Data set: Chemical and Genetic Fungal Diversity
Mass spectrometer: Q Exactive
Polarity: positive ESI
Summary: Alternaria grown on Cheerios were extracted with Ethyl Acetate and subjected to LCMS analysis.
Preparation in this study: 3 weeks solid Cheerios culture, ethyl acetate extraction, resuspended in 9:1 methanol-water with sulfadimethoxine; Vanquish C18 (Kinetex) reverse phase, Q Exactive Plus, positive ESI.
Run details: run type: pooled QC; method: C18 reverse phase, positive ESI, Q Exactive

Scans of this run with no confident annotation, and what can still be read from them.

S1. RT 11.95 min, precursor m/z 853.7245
853.7239 100 [C53H98NaO6+ precursor], 95.0853 56 [C7H11+], 81.0697 55 [C6H9+], 597.4861 55, 67.0542 37 [C5H7+], 71.0854 37 [C5H11+], 109.1010 35 [C8H13+], 83.0853 28 [C6H11+], 69.0698 26 [C5H9+], 121.1010 24 [C9H13+], 93.0697 23 [C7H9+], 541.4604 23 [C36H61O3+], 85.1010 21 [C6H13+], 119.0853 19 [C9H11+], 123.1166 19 [C9H15+], 313.2741 18, 145.1009 18 [C11H13+], 135.1167 18 [C10H15+], 133.1011 18 [C10H13+], 97.1011 17 [C7H13+], 523.4501 17, 107.0853 15 [C8H11+]
Annotation: C53H98NaO6+; most likely C53H98O6 as [M+Na]+. No structure assigned. (p = 0.71)

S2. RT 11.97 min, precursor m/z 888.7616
95.0853 100 [C7H11+], 81.0697 95 [C6H9+], 575.5013 77 [C37H67O4+], 597.4863 75, 261.2206 73 [C18H29O+], 67.0542 57 [C5H7+], 109.1010 49 [C8H13+], 853.7230 46, 573.4861 45 [C37H65O4+], 93.0697 42 [C7H9+], 121.1008 36 [C9H13+], 71.0854 35 [C5H11+], 243.2103 34 [C18H27+], 83.0853 33 [C6H11+], 135.1165 33 [C10H15+], 107.0853 32 [C8H11+], 149.1321 29 [C11H17+], 69.0698 27 [C5H9+], 123.1165 27 [C9H15+], 79.0541 25 [C6H7+], 85.1010 24 [C6H13+], 163.1476 23 [C12H19+]
Annotation: Ion formula probably C55H102NO7+.

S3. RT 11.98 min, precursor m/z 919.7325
919.7323 100 [C57H100NaO7+ precursor], 639.4933 16 [C39H68NaO5+], 637.4772 15 [C39H66NaO5+], 95.0853 13 [C7H11+], 81.0697 13 [C6H9+], 319.2232 12 [C18H32NaO3+], 67.0542 11 [C5H7+], 109.1009 6 [C8H13+], 69.0698 6 [C5H9+], 93.0697 6 [C7H9+], 135.1165 5 [C10H15+], 83.0853 5 [C6H11+], 107.0853 5 [C8H11+], 121.1010 4 [C9H13+], 97.1010 4 [C7H13+], 638.4815 4, 601.5169 4, 623.4998 4, 301.2129 4 [C18H30NaO2+], 79.0540 3 [C6H7+], 640.4962 3, 123.1164 3 [C9H15+]
Annotation: C57H100NaO7+; most likely C57H100O7 as [M+Na]+. No structure assigned. (p = 0.76)

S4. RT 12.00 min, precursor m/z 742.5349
306.2783 100 [C20H36NO+], 308.2938 52 [C20H38NO+], 339.2882 31 [C21H39O3+], 307.2817 19, 337.2725 15 [C21H37O3+], 95.0853 12 [C7H11+], 601.5162 12 [C39H69O4+], 81.0697 12 [C6H9+], 67.0542 9 [C5H7+], 69.0698 9 [C5H9+], 83.0853 8 [C6H11+], 109.1008 7 [C8H13+], 309.2966 7, 97.1009 5 [C7H13+], 135.1168 4, 121.1010 4, 340.2914 4, 93.0696 3, 120.9658 3, 57.0700 3, 55.0544 3, 338.2765 3
Annotation: Tentatively LNAPE 18:1/N-18:2, CCCCCC=CCC=CCCCCCCCC(=O)NCCOP(=O)(O)OCC(O)COC(=O)CCCCCCCC=CCCCCCCCC or a related isomer (C41H76NO8P, [M+H]+). Class: Glycerophospholipids. (p = 0.56).
Candidates for C41H76NO8P [M+H]+, with the chance of each: 0.56 LNAPE 18:1/N-18:2, CCCCCC=CCC=CCCCCCCCC(=O)NCCOP(=O)(O)OCC(O)COC(=O)CCCCCCCC=CCCCCCCCC | 0.44 other

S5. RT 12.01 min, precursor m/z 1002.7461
306.2782 100 [C20H36NO+], 599.5003 34 [C39H67O4+], 120.9658 30, 426.2367 24, 81.0697 15 [C6H9+], 95.0853 14 [C7H11+], 307.2819 11, 428.2514 8, 597.4831 8 [C32H70O7P+], 575.5020 8 [C37H67O4+], 109.1009 8 [C8H13+], 697.4750 7, 427.2399 6, 600.5059 6, 577.5159 6 [C37H69O4+], 695.4597 5, 83.0854 5 [C6H11+], 598.4872 5, 551.5027 5, 328.2598 5, 308.2939 4 [C20H38NO+], 93.0697 4 [C7H9+]
Annotation: Ion formula probably C59H105NO9P+. Another ion of the same compound would help confirm this. (p = 0.65)

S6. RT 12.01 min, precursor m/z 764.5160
120.9658 100, 459.2466 39 [C21H41NaO7P+], 426.2369 36 [C20H38NNaO5P+], 339.2883 33 [C21H39O3+], 457.2313 21 [C21H39NaO7P+], 428.2519 19 [C20H40NNaO5P+], 337.2726 19 [C21H37O3+], 306.2779 13 [C20H36NO+], 184.0729 12, 95.0853 12 [C7H11+], 308.2938 11 [C20H38NO+], 164.0078 11 [C2H8NNaO4P+], 81.0697 9 [C6H9+], 328.2597 9 [C20H35NNaO+], 575.5006 8, 83.0853 7 [C6H11+], 427.2405 7, 764.5154 7 [C41H76NNaO8P+ precursor], 109.1010 7 [C8H13+], 195.0024 7 [C3H9NaO6P+], 313.2732 6 [C19H37O3+], 67.0542 6 [C5H7+]
Annotation: Ion formula probably C41H76NNaO8P+. (p = 0.78).
Candidates for C41H76NO8P [M+Na]+, with the chance of each: 0.30 LNAPE 18:1/N-18:2, CCCCCC=CCC=CCCCCCCCC(=O)NCCOP(=O)(O)OCC(O)COC(=O)CCCCCCCC=CCCCCCCCC | 0.70 other

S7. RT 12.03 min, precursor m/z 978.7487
306.2782 100 [C20H36NO+], 575.5012 28 [C37H67O4+], 81.0697 10 [C6H9+], 307.2815 10, 95.0853 10 [C7H11+], 282.2787 6 [C18H36NO+], 576.5052 6, 109.1009 5 [C8H13+], 120.9658 5, 83.0852 4, 71.0854 4, 304.2616 3, 123.1165 3
Annotation: C57H105NO9P+; most likely C57H104NO9P as [M+H]+. No structure assigned. Another ion of the same compound would help confirm this. (p = 0.72)

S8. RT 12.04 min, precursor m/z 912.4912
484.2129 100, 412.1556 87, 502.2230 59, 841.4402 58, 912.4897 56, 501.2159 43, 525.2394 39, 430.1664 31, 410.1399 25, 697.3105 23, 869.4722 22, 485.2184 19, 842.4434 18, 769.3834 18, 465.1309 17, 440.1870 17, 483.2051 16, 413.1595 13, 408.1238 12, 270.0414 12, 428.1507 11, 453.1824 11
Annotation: No confident formula. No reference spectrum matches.

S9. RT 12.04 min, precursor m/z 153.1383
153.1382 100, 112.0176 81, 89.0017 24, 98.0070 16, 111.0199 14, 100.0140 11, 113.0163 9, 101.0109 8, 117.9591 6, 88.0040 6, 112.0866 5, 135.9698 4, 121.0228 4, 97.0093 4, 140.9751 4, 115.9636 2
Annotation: Ion formula C9H17N2+; adduct and structure open. Another ion of the same compound would help confirm this. Some main peaks are unassigned, so the spectrum may be mixed.

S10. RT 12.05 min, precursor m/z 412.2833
214.1067 100, 182.1171 72 [C10H16NO2+], 412.2827 43 [C26H38NO3+ precursor], 394.2727 20 [C26H36NO2+ (H2O lost)], 170.1170 16 [C9H16NO2+], 213.1631 13 [C16H21+], 225.1632 10 [C17H21+], 196.0961 9 [C10H14NO3+], 143.0851 9 [C11H11+], 231.1737 8 [C16H23O+], 217.1941 8 [C16H25+], 384.2888 7 [C25H38NO2+ (CO lost)], 224.1638 7 [C13H22NO2+], 215.1102 7, 196.1327 7 [C11H18NO2+], 95.0853 5 [C7H11+], 119.0853 5 [C9H11+], 97.0646 5 [C6H9O+], 201.1629 4 [C15H21+], 183.1204 4, 109.1009 4 [C8H13+], 243.1736 4
Annotation: Ion formula C26H38NO3+; adduct and structure open. Class: Prenol lipids. (p = 0.99)

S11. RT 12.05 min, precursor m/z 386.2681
214.1068 100, 386.2666 89 [C24H36NO3+ precursor], 368.2570 58 [C24H34NO2+ (H2O lost)], 358.1902 51, 170.1171 47 [C9H16NO2+], 173.1320 31 [C13H17+], 196.1328 23 [C11H18NO2+], 191.1789 18 [C14H23+], 247.1664 12, 196.0959 10 [C10H14NO3+], 369.2602 9, 175.1480 9 [C13H19+], 199.1474 8 [C15H19+], 359.1934 7, 90.9763 7, 182.1170 7 [C10H16NO2+], 358.2711 6, 215.1099 6, 189.1636 6 [C14H21+], 95.0854 6 [C7H11+], 311.1867 5, 119.0850 5 [C9H11+]
Annotation: C24H36NO3+; most likely C24H35NO3 as [M+H]+. No structure assigned. (p = 0.90)

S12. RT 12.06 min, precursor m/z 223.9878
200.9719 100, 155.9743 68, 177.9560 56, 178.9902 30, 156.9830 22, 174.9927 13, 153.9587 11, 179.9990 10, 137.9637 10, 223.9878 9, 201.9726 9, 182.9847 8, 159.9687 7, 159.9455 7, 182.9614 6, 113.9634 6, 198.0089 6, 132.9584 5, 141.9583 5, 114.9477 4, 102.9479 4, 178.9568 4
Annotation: Likely inorganic or metal-containing ion. (p = 0.80)

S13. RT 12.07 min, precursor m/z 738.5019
120.9658 100, 433.2311 51 [C19H39NaO7P+], 426.2365 45 [C20H38NNaO5P+], 313.2728 42 [C19H37O3+], 164.0078 35 [C2H8NNaO4P+], 306.2783 15 [C20H36NO+], 738.5015 15 [C39H74NNaO8P+ precursor], 597.4832 12 [C37H66NaO4+], 328.2600 11 [C20H35NNaO+], 457.2311 11 [C21H39NaO7P+], 95.0853 10 [C7H11+], 402.2361 8 [C18H38NNaO5P+], 57.0701 8 [C4H9+], 71.0854 7 [C5H11+], 81.0697 7 [C6H9+], 575.5013 7, 434.2337 6, 337.2725 6 [C21H37O3+], 427.2398 6, 314.2762 5, 695.4587 5 [C37H69NaO8P+ (C2H5N lost)], 195.0024 5 [C3H9NaO6P+]
Annotation: Ion formula probably C39H74NNaO8P+. Class: Glycerophospholipids. (p = 0.81)

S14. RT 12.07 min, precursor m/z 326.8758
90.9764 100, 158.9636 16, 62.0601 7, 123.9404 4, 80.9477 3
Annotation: Reads as salt cluster ion (C2H6O6Cl2Na4K+). (p = 0.97)

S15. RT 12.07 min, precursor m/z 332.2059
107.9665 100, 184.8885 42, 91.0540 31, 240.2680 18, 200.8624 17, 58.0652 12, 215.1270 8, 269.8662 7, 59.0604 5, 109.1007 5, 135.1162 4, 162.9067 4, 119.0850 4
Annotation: Ion formula probably C16H30NO6+. A better scan would help confirm this.

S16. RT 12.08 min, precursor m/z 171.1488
171.1486 100 [C9H19N2O+ precursor], 89.0707 63 [C3H9N2O+ (C6H10 lost)], 72.0443 37 [C3H6NO+ (C6H13N lost)], 100.1118 18 [C6H14N+ (C3H5NO lost)], 59.0605 11 [C2H7N2+], 130.1586 10, 83.0853 10 [C6H11+ (C3H8N2O lost)], 114.0911 8 [C6H12NO+ (C3H7N lost)], 111.0913 7 [C6H11N2+ (C3H8O lost)], 113.0707 5 [C5H9N2O+ (C4H10 lost)], 101.0707 5 [C4H9N2O+ (C5H10 lost)], 70.0651 4 [C4H8N+], 153.1018 4, 112.0753 4 [C6H10NO+ (C3H9N lost)], 55.0543 3 [C4H7+], 84.0442 3 [C4H6NO+ (C5H13N lost)], 69.0698 3 [C5H9+], 130.0493 3, 72.0806 3 [C4H10N+ (C5H9NO lost)], 112.0868 3, 62.9817 3, 81.0697 2
Annotation: C9H19N2O+; most likely C9H18N2O as [M+H]+. No structure assigned. (p = 0.86)

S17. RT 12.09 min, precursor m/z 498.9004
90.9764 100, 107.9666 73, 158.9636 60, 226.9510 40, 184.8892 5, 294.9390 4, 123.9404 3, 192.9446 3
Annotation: Reads as salt cluster ion (C7H3O10F6Na6+). (p = 0.96)

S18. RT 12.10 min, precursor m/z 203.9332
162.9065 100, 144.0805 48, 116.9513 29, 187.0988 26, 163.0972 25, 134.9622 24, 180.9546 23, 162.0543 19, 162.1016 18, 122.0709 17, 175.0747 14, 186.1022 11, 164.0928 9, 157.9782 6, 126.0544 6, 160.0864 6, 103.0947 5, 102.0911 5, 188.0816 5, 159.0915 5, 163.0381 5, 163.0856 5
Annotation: No confident formula. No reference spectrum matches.

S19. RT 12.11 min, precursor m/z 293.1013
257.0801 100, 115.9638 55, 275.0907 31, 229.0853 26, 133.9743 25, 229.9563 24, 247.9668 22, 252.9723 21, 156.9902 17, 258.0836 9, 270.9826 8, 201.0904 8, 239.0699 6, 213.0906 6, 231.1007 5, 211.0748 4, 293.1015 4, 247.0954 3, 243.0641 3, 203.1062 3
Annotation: Likely Altenuene, COc1cc(O)c2c(c1)C1=CC(O)C(O)CC1(C)OC2=O or a close isomer (C15H16O6, [M+H]+).

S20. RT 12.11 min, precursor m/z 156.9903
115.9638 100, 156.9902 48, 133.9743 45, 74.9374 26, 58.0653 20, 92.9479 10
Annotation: Likely inorganic or metal-containing ion. (p = 0.80)

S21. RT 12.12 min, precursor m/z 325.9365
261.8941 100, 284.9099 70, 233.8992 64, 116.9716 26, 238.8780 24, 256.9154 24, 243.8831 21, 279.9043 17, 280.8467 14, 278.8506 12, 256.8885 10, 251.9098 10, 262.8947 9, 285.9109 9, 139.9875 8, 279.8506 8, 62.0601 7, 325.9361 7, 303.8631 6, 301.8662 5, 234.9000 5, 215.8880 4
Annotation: Likely inorganic or metal-containing ion. (p = 0.80)

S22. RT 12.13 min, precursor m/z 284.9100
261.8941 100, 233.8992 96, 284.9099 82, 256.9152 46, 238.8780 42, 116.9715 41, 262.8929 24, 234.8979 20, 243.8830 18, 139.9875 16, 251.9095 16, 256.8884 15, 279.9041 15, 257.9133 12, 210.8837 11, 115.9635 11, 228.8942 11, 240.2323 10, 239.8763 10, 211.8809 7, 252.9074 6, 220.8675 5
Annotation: Likely inorganic or metal-containing ion. (p = 0.80)
